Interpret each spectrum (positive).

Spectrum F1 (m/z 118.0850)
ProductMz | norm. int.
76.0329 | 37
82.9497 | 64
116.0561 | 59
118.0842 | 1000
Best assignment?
Best ion formula, uncertain: C5H12NO2+. This scan alone may not settle the call. It comes off at 7.2 min.

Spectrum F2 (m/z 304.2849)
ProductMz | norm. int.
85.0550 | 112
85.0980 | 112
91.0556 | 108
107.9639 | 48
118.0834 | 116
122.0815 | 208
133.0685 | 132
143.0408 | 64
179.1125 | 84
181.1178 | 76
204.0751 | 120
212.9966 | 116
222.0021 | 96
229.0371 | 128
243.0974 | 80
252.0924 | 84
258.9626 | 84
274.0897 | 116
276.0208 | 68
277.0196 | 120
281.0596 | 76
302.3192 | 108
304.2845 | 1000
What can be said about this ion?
Best ion formula, uncertain: C17H38NO3+. This scan alone may not settle the call. It comes off at 7.2 min.

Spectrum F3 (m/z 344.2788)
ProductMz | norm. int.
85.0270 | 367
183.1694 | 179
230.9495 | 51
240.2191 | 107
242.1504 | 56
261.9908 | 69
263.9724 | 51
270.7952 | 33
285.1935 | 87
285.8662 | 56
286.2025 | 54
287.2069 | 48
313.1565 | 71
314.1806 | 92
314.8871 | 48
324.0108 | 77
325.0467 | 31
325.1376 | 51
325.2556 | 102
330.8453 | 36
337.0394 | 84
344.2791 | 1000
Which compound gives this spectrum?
Best ion formula, uncertain: C19H38NO4+. It comes off at 7.2 min.

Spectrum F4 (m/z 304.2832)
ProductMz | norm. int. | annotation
98.9761 | 15 | 
118.0830 | 12 | 
119.0863 | 14 | 
122.0818 | 15 | 
140.9996 | 13 | 
146.0160 | 13 | 
153.0027 | 12 | 
156.9042 | 10 | 
158.9268 | 11 | 
179.1049 | 10 | 
184.9392 | 12 | 
187.0324 | 18 | 
213.1467 | 11 | 
221.0083 | 9 | 
224.8946 | 12 | 
229.0676 | 12 | 
234.9487 | 9 | 
243.1101 | 12 | 
256.2625 | 222 | C16H34NO+ (CH4O2 lost)
257.2693 | 69 | 
258.2588 | 10 | 
263.8825 | 9 | 
267.1891 | 16 | 
285.1224 | 9 | 
286.2742 | 24 | C17H36NO2+ (H2O lost)
286.9338 | 13 | 
299.9742 | 12 | 
304.2839 | 1000 | C17H38NO3+ precursor
Annotation?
Best ion formula, uncertain: C17H38NO3+. It comes off at 7.3 min.

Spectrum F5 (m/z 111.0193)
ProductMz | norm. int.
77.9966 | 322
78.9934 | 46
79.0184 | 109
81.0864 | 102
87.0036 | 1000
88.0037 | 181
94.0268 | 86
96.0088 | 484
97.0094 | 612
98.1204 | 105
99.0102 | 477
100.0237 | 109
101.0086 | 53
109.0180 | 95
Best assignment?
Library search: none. No confident formula. It comes off at 7.3 min.

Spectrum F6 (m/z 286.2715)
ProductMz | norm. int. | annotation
83.0096 | 73 | 
118.9950 | 52 | 
148.9039 | 66 | 
154.9111 | 50 | 
160.9941 | 63 | 
169.0018 | 82 | 
189.0424 | 52 | 
201.0936 | 61 | 
224.9675 | 34 | 
245.0362 | 73 | 
249.1914 | 54 | 
265.0168 | 68 | 
268.2623 | 1000 | C17H34NO+ (H2O lost)
268.9327 | 41 | 
269.2316 | 68 | 
269.2696 | 120 | 
282.3099 | 95 | 
286.2720 | 646 | C17H36NO2+ precursor
What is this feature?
Composition C17H36NO2+; not identified further. This scan alone may not settle the call. It comes off at 7.3 min.

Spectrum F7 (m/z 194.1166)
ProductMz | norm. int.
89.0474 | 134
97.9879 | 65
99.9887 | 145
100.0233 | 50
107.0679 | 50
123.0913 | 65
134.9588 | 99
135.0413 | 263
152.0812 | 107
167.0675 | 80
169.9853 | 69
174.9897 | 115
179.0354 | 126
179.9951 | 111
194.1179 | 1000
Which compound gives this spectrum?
Best ion formula, uncertain: C11H16NO2+. This scan alone may not settle the call. It comes off at 7.4 min.

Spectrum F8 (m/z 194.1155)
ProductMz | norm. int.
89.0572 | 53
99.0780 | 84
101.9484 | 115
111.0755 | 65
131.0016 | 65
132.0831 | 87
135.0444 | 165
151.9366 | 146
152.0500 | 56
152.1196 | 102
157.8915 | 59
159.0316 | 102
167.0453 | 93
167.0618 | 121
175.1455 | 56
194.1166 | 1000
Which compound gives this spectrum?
Best ion formula, uncertain: C11H16NO2+. This scan alone may not settle the call. It comes off at 7.4 min.

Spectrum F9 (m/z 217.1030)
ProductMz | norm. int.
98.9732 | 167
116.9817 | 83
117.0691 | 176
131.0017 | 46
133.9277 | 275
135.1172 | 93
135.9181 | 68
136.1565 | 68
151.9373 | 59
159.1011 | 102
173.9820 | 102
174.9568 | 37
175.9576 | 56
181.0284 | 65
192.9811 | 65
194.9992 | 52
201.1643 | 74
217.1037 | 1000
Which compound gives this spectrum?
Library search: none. No confident formula. It comes off at 7.4 min.

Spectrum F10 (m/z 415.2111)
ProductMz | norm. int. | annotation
83.0147 | 62 | 
85.0289 | 64 | C4H5O2+
86.0969 | 62 | 
119.0843 | 1000 | C9H11+
120.0891 | 69 | 
134.8885 | 55 | 
135.0792 | 128 | C9H11O+
194.9417 | 52 | 
210.8883 | 64 | 
217.1969 | 76 | 
241.9713 | 76 | 
250.9326 | 52 | 
250.9764 | 71 | 
290.9187 | 69 | 
296.1942 | 57 | 
307.1044 | 57 | 
339.2286 | 57 | 
348.8705 | 59 | 
349.9495 | 109 | 
360.9808 | 81 | 
369.0145 | 62 | 
372.3952 | 95 | 
377.2918 | 55 | 
391.7507 | 57 | 
392.8493 | 57 | 
412.7889 | 81 | 
413.2731 | 57 | 
415.2087 | 188 | C24H31O6+ precursor
Annotation?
Best ion formula, uncertain: C24H31O6+. It comes off at 7.5 min.

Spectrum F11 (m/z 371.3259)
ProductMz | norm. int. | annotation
85.0295 | 18 | 
85.0974 | 18 | 
140.9991 | 25 | 
149.1299 | 16 | 
162.9426 | 16 | 
197.9536 | 14 | 
202.0800 | 18 | 
211.1995 | 16 | 
222.8650 | 18 | 
239.8681 | 18 | 
264.2722 | 21 | 
268.2631 | 1000 | C17H34NO+
269.2658 | 154 | 
275.9783 | 21 | 
278.9758 | 18 | 
287.1592 | 22 | 
288.1513 | 28 | 
308.1489 | 19 | 
318.9664 | 17 | 
320.9633 | 18 | 
324.9084 | 19 | 
326.9606 | 20 | 
328.9799 | 15 | 
333.0108 | 19 | 
334.9559 | 23 | 
337.1674 | 15 | 
365.1632 | 22 | 
371.3242 | 223 | C21H43N2O3+ precursor
Best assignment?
Composition C21H43N2O3+; not identified further. This scan alone may not settle the call. It comes off at 7.5 min.

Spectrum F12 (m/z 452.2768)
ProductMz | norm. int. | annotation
100.9871 | 50 | C3HO4+
155.0100 | 74 | C3H8O5P+
198.0427 | 65 | 
216.0152 | 57 | 
216.0640 | 105 | 
246.8764 | 51 | 
280.2591 | 90 | C18H34NO+
281.2690 | 76 | 
283.1395 | 46 | 
284.2116 | 76 | 
298.0173 | 69 | 
304.8462 | 48 | 
306.0510 | 44 | 
309.1599 | 48 | 
311.2202 | 44 | C18H31O4+
311.2554 | 686 | C19H35O3+
312.2577 | 44 | 
312.2740 | 55 | 
313.0048 | 46 | 
313.2741 | 50 | C19H37O3+
324.0509 | 61 | 
336.3896 | 70 | 
365.0523 | 46 | 
369.1412 | 46 | 
392.2380 | 51 | 
423.5164 | 48 | 
434.2614 | 192 | C21H41NO6P+ (H2O lost)
452.2781 | 1000 | C21H43NO7P+ precursor
Annotation?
Probably LPE 16:1, C21H42NO7P, as [M+H]+. It comes off at 7.9 min.

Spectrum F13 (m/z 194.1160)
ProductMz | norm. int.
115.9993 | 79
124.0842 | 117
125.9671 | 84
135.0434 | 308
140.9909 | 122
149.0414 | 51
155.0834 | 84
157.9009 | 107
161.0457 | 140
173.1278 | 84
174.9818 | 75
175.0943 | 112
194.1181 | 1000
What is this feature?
Best ion formula, uncertain: C11H16NO2+. This scan alone may not settle the call. It comes off at 7.9 min.

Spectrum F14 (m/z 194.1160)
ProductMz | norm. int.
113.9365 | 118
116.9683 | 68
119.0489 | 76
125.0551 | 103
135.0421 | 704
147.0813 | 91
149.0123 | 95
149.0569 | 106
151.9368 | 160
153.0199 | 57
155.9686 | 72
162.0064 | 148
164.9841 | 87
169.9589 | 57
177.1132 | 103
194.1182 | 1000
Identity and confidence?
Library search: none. Candidate ion formulas, none certain: C11H16NO2+ (28% of fragment height). Neutral losses: C2H7N to 149.0569, C3H9N to 135.0421. It comes off at 7.9 min.

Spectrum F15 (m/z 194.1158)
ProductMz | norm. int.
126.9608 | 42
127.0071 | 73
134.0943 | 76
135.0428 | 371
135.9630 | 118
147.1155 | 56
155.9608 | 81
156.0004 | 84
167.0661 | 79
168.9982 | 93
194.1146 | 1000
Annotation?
Composition C11H16NO2+; not identified further. This scan alone may not settle the call. It comes off at 8.0 min.

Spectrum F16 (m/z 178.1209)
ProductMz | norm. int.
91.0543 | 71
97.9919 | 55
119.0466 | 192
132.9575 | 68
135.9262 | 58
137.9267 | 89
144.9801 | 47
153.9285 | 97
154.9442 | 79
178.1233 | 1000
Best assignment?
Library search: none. No confident formula. Neutral losses: C3H9N to 119.0466. It comes off at 8.0 min.

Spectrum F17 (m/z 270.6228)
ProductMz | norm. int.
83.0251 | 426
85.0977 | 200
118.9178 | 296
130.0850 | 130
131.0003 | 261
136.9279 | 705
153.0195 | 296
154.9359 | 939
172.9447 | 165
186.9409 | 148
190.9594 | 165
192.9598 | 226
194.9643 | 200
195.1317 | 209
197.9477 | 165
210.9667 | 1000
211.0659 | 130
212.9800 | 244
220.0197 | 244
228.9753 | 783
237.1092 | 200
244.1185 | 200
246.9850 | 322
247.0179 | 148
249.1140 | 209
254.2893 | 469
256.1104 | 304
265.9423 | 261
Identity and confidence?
Reads as inorganic or metal-containing ion. This scan alone may not settle the call. It comes off at 8.1 min.

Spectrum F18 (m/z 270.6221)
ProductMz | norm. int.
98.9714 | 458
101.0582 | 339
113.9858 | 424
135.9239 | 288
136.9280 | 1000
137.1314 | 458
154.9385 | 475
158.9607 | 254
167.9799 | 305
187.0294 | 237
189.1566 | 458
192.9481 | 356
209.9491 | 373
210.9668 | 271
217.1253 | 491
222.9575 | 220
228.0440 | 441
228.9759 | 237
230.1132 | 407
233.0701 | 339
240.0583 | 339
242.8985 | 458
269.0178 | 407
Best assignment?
Reads as inorganic or metal-containing ion. This scan alone may not settle the call. It comes off at 8.1 min.

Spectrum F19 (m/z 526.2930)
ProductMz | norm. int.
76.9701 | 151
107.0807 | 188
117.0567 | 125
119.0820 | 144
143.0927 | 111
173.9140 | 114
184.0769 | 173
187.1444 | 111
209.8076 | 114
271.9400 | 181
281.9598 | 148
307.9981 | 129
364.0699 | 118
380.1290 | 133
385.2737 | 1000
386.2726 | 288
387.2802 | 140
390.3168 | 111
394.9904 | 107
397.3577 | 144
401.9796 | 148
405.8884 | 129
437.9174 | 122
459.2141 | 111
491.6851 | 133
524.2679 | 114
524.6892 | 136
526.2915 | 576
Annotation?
Best ion formula, uncertain: C27H45NO7P+. It comes off at 8.1 min.

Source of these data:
Sample origin: Mus musculus
Mass spectrometer: Bruker impact HD (Q-TOF)
Run details: time: embryonic day 15.5
Title: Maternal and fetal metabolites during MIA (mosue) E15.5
